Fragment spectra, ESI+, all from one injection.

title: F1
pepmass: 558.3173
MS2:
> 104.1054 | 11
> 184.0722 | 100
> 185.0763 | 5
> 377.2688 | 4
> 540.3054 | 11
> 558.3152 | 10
Neutral losses: H2O to 540.3054. C28H49NO8P+; most likely C28H48NO8P as [M+H]+. No structure assigned. (p = 0.88). RT 5.8 min.

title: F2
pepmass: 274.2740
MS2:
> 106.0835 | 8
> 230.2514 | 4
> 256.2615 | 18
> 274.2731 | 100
Neutral losses: H2O to 256.2615. C16H36NO2+; most likely C16H35NO2 as [M+H]+. No structure assigned. (p = 0.77). RT 5.8 min.
Structure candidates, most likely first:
  0.11 Palmitic acid, CCCCCCCCCCCCCCCC(=O)O as [M+NH4]+
  0.07 Lauryldiethanolamine, CCCCCCCCCCCCN(CCO)CCO as [M+H]+
  0.82 other

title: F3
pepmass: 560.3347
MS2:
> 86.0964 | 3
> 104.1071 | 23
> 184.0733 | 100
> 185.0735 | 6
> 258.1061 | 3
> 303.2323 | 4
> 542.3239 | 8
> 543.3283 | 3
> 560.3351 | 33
Main product ions: 542.3239 C28H49NO7P+, 104.1071 C5H14NO+. C28H51NO8P+; most likely C28H50NO8P as [M+H]+. No structure assigned. Class: Glycerophospholipids. (p = 0.99). RT 5.9 min.

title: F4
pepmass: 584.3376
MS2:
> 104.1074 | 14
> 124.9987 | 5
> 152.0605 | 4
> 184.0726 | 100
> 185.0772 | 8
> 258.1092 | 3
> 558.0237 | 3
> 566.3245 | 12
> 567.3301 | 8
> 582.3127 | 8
Neutral losses: H2O to 566.3245. Fragment formulas: 566.3245 C30H49NO7P+, 124.9987 C2H6O4P+, 104.1074 C5H14NO+. C30H51NO8P+; most likely C30H50NO8P as [M+H]+. No structure assigned. (p = 0.93). RT 5.9 min.

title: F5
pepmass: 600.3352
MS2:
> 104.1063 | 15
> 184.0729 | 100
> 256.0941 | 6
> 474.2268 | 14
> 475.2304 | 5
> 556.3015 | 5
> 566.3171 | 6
Tentatively the lipid PC 22:5;O (C30H50NO9P, [M+H]+). This scan alone may not settle the call. (p = 0.58). RT 6.1 min.

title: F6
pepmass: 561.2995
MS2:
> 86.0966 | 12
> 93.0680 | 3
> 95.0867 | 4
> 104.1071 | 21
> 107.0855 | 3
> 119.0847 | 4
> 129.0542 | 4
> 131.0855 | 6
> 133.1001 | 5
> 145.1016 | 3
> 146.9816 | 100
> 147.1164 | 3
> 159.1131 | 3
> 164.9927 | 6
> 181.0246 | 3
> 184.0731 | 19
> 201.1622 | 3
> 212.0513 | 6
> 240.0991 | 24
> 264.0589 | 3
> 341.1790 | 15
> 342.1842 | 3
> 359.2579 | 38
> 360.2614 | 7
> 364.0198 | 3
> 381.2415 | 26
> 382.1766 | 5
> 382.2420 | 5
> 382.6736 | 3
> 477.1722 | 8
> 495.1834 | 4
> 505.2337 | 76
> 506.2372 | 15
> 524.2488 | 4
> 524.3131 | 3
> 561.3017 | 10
Neutral losses: C4H8 to 505.2337. By mass alone: 131.0855 C10H11+, 104.1071 C5H14NO+, 86.0966 C5H12N+. No confident formula. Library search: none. RT 6.5 min.

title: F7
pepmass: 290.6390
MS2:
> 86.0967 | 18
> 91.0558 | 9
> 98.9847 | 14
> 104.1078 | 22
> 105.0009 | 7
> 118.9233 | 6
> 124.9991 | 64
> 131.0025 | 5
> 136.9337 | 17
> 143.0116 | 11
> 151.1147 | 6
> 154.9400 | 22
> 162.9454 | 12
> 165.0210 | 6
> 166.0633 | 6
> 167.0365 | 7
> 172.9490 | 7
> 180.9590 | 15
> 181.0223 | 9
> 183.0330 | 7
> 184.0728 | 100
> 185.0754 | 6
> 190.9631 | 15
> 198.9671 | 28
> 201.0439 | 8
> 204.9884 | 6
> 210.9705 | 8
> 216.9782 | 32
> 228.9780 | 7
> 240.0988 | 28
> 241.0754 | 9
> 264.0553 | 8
By mass alone: 86.0967 C5H12N+. No confident formula. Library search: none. RT 6.5 min.

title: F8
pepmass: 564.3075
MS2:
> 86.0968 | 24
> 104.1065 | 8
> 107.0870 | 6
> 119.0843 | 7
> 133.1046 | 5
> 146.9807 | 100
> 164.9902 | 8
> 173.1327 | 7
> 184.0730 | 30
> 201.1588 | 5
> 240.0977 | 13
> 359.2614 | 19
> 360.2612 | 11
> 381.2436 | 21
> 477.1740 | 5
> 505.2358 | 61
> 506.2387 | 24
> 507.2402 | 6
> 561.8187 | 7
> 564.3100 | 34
Assigned ions: 381.2436 C25H33O3+, 360.2612 C17H40NNaO3P+, 146.9807 C2H5NaO4P+, 119.0843 C9H11+, 104.1065 C5H14NO+, 86.0968 C5H12N+. Tentatively the lipid LPC 20:5 (C28H48NO7P, [M+Na]+). (p = 0.53). RT 6.5 min.

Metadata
Source given for the study: food metagenome
Acquired on: maXis
Sample: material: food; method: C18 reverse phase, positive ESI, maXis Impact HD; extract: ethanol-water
Title: GFOP - Food - Plate1-26;28
